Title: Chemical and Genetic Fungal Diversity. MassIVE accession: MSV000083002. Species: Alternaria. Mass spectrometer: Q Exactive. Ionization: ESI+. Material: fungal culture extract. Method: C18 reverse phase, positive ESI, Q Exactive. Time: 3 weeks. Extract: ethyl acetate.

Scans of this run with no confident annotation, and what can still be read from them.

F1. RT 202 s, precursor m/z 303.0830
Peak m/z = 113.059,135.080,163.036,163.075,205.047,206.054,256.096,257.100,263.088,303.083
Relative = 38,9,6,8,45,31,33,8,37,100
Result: Likely formula C14H16O6 ([M+Na]+, ion C14H16NaO6+).
Annotated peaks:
- 113.059 C6H9O2+
- 135.080 C9H11O+
- 163.036 C7H8NaO3+
- 163.075 C10H11O2+
- 205.047 C9H10NaO4+
- 206.054 C9H11NaO4+•
- 303.083 C14H16NaO6+ precursor

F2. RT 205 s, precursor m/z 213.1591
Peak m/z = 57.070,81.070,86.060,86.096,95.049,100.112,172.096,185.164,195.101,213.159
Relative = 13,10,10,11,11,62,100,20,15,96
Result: Likely formula C11H20N2O2 ([M+H]+, ion C11H21N2O2+).
Annotated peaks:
- 57.070 C4H9+
- 81.070 C6H9+
- 86.060 C4H8NO+
- 86.096 C5H12N+
- 95.049 C6H7O+
- 100.112 C6H14N+
- 185.164 C10H21N2O+
- 213.159 C11H21N2O2+ precursor

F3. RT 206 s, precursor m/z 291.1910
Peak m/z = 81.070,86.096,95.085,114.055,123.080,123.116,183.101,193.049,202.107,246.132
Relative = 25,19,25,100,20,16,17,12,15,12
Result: Candidate ion formulas, none certain: C13H27N2O5+ (score 0.19, explains 84%). Mass differences fit C2H7N to 246.132. By mass alone: 123.116 C9H15+, 123.080 C8H11O+, 114.055 C5H8NO2+, 95.085 C7H11+, 86.096 C5H12N+, 81.070 C6H9+.

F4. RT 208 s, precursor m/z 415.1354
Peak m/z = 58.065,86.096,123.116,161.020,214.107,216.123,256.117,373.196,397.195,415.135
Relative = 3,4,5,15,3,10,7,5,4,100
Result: By mass alone: 123.116 C9H15+, 86.096 C5H12N+, 58.065 C3H8N+.

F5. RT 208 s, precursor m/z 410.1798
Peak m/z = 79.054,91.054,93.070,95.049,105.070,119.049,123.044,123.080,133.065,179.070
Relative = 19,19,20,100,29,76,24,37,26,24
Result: Tentative composition C20H28NO8+.
Ranked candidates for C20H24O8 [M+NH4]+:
- Vermiculine, CC(=O)CC1CCC(=O)C=CC(=O)OC(CC(C)=O)CCC(=O)C=CC(=O)O1, p=0.20
- Vermiculinic acid, CC(=O)C=CCCC(=O)C=CC(=O)OC(CCC(=O)C=CC(=O)O)CC(C)=O, p=0.13
- not listed, p=0.67
Annotated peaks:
- 79.054 C6H7+
- 91.054 C7H7+
- 93.070 C7H9+
- 95.049 C6H7O+
- 105.070 C8H9+
- 119.049 C8H7O+
- 123.044 C7H7O2+
- 123.080 C8H11O+
- 133.065 C9H9O+
- 179.070 C10H11O3+

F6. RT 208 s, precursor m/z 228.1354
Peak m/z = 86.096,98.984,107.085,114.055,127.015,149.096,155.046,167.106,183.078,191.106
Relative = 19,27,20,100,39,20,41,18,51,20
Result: Tentative composition C8H23NO4P+. The call may need more than this one scan.
Ranked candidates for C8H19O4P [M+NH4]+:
- butyl diethyl phosphate, CCCCOP(=O)(OCC)OCC, p=0.29
- not listed, p=0.71
Annotated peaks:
- 98.984 H4O4P+
- 107.085 C8H11+
- 127.015 C2H8O4P+
- 155.046 C4H12O4P+
- 183.078 C6H16O4P+

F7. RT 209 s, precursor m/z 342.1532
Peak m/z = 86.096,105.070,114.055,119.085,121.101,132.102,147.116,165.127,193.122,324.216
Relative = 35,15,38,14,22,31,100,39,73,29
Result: Likely formula C16H23NO7 ([M+H]+, ion C16H24NO7+).
Annotated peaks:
- 86.096 C5H12N+
- 105.070 C8H9+
- 114.055 C5H8NO2+
- 119.085 C9H11+
- 132.102 C6H14NO2+
- 147.116 C11H15+
- 165.127 C11H17O+
- 193.122 C12H17O2+

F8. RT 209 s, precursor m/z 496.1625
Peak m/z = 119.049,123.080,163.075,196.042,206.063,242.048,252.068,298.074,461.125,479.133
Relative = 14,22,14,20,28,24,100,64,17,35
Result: Mass differences fit H2O + NH3 to 461.125. By mass alone: 123.080 C8H11O+.
